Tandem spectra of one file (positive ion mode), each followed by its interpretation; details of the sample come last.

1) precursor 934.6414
strong (>30%): 163.112 [C11H15O+] 219.175 [C15H23O+] 415.175 [C23H27O7+] 471.238 [C27H35O7+] 527.301 [C31H43O7+]
medium (5-30%): 83.049 [C5H7O+] 107.049 [C7H7O+ hydroxybenzyl] 149.060 [C9H9O2+] 205.123 [C13H17O2+] 563.228 581.239 [C32H37O10+] 583.365 [C35H51O7+] 619.291 637.302 [C36H45O10+] 639.426 [C39H59O7+] 675.353 693.364 [C40H53O10+] 731.416
weak (<5%): 159.081 [C11H11O+] 267.123 [C14H19O5+]
Best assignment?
[M+NH4]+ of C56H84O10, probably CC(C)(C)c1cc(CCC(=O)OCC(CO)(COC(=O)CCc2cc(C(C)(C)C)c(O)c(C(C)(C)C)c2)COC(=O)CCc2cc(C(C)(C)C)c(O)c(C(C)(C)C)c2)cc(C(C)(C)C)c1O. Retention time: 6.0 min.
Structure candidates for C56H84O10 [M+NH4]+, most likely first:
CC(C)(C)c1cc(CCC(=O)OCC(CO)(COC(=O)CCc2cc(C(C)(C)C)c(O)c(C(C)(C)C)c2)COC(=O)CCc2cc(C(C)(C)C)c(O)c(C(C)(C)C)c2)cc(C(C)(C)C)c1O 0.75
other 0.25

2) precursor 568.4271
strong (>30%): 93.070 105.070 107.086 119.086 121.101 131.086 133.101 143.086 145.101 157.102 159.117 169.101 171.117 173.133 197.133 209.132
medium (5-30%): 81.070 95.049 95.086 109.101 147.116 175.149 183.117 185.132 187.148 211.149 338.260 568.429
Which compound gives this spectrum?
Small ions: 173.133 C13H17+, 171.117 C13H15+, 169.101 C13H13+, 159.117 C12H15+, 157.102 C12H13+, 147.116 C11H15+, 145.101 C11H13+, 143.086 C11H11+, 133.101 C10H13+, 131.086 C10H11+, 121.101 C9H13+, 119.086 C9H11+, 109.101 C8H13+, 107.086 C8H11+, 105.070 C8H9+, 95.086 C7H11+, 93.070 C7H9+, 81.070 C6H9+. Formula candidates: C38H54N3O+ (score 0.15, explains 100%). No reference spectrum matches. Retention time: 5.9 min.

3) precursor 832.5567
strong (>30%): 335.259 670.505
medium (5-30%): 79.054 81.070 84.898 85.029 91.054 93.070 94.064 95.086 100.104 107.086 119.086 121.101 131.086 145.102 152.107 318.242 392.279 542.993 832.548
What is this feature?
Neutral losses: C6H10O5 to 670.505. Small ions: 152.107 C9H14NO+, 145.102 C11H13+, 131.086 C10H11+, 121.101 C9H13+, 119.086 C9H11+, 107.086 C8H11+, 95.086 C7H11+, 94.064 C6H8N+, 93.070 C7H9+, 91.054 C7H7+, 85.029 C4H5O2+, 81.070 C6H9+, 79.054 C6H7+. Formula: undetermined. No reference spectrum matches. Retention time: 6.1 min.

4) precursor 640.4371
strong (>30%): 81.070 [C6H9+] 93.070 [C7H9+] 105.070 [C8H9+] 107.086 [C8H11+] 109.101 [C8H13+] 119.086 [C9H11+] 121.101 [C9H13+] 131.086 [C10H11+] 133.101 [C10H13+] 143.086 [C11H11+] 145.101 [C11H13+] 147.117 [C11H15+] 157.101 [C12H13+] 159.117 [C12H15+] 171.117 [C13H15+] 173.133 [C13H17+] 183.117 [C14H15+] 197.133 [C15H17+]
medium (5-30%): 91.054 [C7H7+] 95.086 [C7H11+] 123.080 [C8H11O+] 135.117 [C10H15+] 169.102 [C13H13+] 175.148 [C13H19+] 185.133 [C14H17+] 209.133 [C16H17+] 211.148 [C16H19+] 223.148 [C17H19+]
Annotation?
Best ion formula, uncertain: C42H58NO4+. Retention time: 6.0 min.

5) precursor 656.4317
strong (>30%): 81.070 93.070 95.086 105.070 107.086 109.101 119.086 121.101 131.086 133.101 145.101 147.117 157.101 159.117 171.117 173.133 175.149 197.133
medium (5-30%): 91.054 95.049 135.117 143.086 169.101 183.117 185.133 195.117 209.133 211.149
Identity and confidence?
Small ions: 173.133 C13H17+, 171.117 C13H15+, 169.101 C13H13+, 159.117 C12H15+, 157.101 C12H13+, 147.117 C11H15+, 145.101 C11H13+, 143.086 C11H11+, 135.117 C10H15+, 133.101 C10H13+, 131.086 C10H11+, 121.101 C9H13+, 119.086 C9H11+, 109.101 C8H13+, 107.086 C8H11+, 105.070 C8H9+, 95.086 C7H11+, 93.070 C7H9+, 91.054 C7H7+, 81.070 C6H9+. Formula candidates: C42H58NO5+ (score 0.39, explains 100%). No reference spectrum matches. Retention time: 6.0 min.

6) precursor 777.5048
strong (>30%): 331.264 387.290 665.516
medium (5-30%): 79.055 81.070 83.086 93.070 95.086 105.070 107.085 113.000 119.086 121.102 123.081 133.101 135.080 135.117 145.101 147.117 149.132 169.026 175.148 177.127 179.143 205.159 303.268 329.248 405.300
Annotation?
Small ions: 149.132 C11H17+, 147.117 C11H15+, 145.101 C11H13+, 135.117 C10H15+, 133.101 C10H13+, 123.081 C8H11O+, 121.102 C9H13+, 119.086 C9H11+, 107.085 C8H11+, 105.070 C8H9+, 95.086 C7H11+, 93.070 C7H9+, 83.086 C6H11+, 81.070 C6H9+, 79.055 C6H7+. Formula: undetermined. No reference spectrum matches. Retention time: 6.2 min.

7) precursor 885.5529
strong (>30%): 547.234 [C33H31N4O4+] 607.255 [C35H35N4O6+]
medium (5-30%): 475.213 519.239 [C32H31N4O3+] 579.261 [C34H35N4O5+] 606.246 [C35H34N4O6+•] 885.551 [C55H73N4O6+ (precursor)]
weak (<5%): 473.196 474.204 [C27H28N3O5+]
What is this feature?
[M+H]+ of C55H72N4O6; a weak lead is Pheophytin-b, C=Cc1c(C)c2cc3nc(c4c5[nH]c(cc6nc(cc1[nH]2)C(C=O)=C6CC)c(C)c5C(=O)C4C(=O)OC)C(CCC(=O)OCC=C(C)CCCC(C)CCCC(C)CCCC(C)C)C3C or something close to it. Class: Tetrapyrroles and derivatives. Retention time: 6.2 min.
Structure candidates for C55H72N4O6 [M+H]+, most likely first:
Pheophytin-b, C=Cc1c(C)c2cc3nc(c4c5[nH]c(cc6nc(cc1[nH]2)C(C=O)=C6CC)c(C)c5C(=O)C4C(=O)OC)C(CCC(=O)OCC=C(C)CCCC(C)CCCC(C)CCCC(C)C)C3C 0.66
other 0.34

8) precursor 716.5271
strong (>30%): 573.488 [C37H65O4+]
medium (5-30%): 79.055 [C6H7+] 81.070 [C6H9+] 85.102 [C6H13+] 93.070 [C7H9+] 95.086 [C7H11+] 107.086 [C8H11+] 109.101 [C8H13+] 121.101 [C9H13+] 125.865 169.026 [C4H10O5P+] 249.076 [C13H13O5+] 249.953 267.086 285.099 391.803 611.195 672.903
What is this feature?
C39H75NO8P+; most likely C39H71O8P as [M+NH4]+. No structure assigned. Class: Glycerophospholipids. This scan alone may not settle the call. Retention time: 6.1 min.
Structure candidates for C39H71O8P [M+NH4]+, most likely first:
CCC=CCC=CCC=CCCCCCCCC(=O)OC(COC(=O)CCCCCCCCCCCCCCC)COP(=O)(O)OCC 0.30
CCC=CCC=CCC=CCCCCCCCCCC(=O)OC(COC(=O)CCCCCCCCCCCCC)COP(=O)(O)OCC 0.04
CCC=CCC=CCC=CCCCCCCCC(=O)OCC(COP(=O)(O)OCC)OC(=O)CCCCCCCCCCCCCCC (in silico) 0.03
other 0.63

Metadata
Species: Cucumis melo (melon)
Instrument: Q Exactive
Study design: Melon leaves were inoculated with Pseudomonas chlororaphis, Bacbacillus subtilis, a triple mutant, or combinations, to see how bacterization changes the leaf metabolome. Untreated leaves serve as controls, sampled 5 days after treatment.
Material: leaves
Treatment: Bacillus subtilis 3610 alone
Time: 5 days
Project: bacterized leaves
Keywords: Leaves changes after bacterization
MassIVE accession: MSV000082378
